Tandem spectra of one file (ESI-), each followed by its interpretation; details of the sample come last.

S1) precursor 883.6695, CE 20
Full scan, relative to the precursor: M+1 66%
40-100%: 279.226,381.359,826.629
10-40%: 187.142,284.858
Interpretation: Tentative composition C54H91O9-. This scan alone may not settle the call. Some main peaks are unassigned, so the spectrum may be mixed. RT 357 s.

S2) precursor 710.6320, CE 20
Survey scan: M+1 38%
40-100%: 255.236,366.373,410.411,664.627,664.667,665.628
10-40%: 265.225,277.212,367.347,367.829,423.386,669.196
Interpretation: Neutral losses: CH2O2 to 664.627. Peaks explained: 664.627 C42H82NO4-, 423.386 C27H51O3-, 366.373 C24H48NO-. Tentative composition C43H84NO6-. RT 357 s.

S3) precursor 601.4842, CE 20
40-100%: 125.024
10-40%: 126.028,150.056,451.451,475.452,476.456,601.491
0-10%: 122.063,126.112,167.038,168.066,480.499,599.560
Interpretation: Main product ions: 475.452 C32H59O2-, 451.451 C30H59O2-, 125.024 C6H5O3-. Tentative composition C38H65O5-. RT 357 s.

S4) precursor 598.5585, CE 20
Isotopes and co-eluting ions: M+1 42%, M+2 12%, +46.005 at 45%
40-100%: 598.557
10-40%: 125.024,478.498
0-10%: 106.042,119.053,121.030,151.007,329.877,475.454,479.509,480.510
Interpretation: Peaks explained: 478.498 C32H64NO-, 475.454 C32H59O2-. The ion is C40H72NO2-. Likely class: Phenols. RT 357 s.

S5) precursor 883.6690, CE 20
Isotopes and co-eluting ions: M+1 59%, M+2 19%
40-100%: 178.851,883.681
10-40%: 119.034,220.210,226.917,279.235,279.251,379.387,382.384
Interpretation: Tentative composition C54H91O9-. This scan alone may not settle the call. RT 357 s.

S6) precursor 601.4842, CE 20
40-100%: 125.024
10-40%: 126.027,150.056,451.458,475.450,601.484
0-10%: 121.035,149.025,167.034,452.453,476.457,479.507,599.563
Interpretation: Main product ions: 475.450 C32H59O2-, 125.024 C6H5O3-. C38H65O5-; most likely C38H66O5 as [M-H]-. No structure assigned. RT 358 s.
Chance of each structure for C38H66O5 [M-H]-: CCCCCCCCCCCCCCCCCCCCCCCCCCCCCC1(O)CC(=O)c2c(O)cc(O)cc2O1 (in silico), p=20%; none of these, p=80%

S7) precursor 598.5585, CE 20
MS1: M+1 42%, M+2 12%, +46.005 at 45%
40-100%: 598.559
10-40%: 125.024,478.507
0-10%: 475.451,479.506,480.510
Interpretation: Tentative composition C40H72NO2-. This scan alone may not settle the call. RT 358 s.

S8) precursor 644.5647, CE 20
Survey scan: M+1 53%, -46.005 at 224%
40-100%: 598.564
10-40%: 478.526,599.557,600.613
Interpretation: Tentative composition C41H74NO4-. Another ion of the same compound would help confirm this. RT 358 s.

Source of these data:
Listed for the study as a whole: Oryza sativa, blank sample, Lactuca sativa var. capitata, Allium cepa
MS platform: Waters Xevo G2 Q-Tof
Run details: growth med: soil (promix and vermiculite); tissue: leaf, stem; organism: Allium tuberosum
Study: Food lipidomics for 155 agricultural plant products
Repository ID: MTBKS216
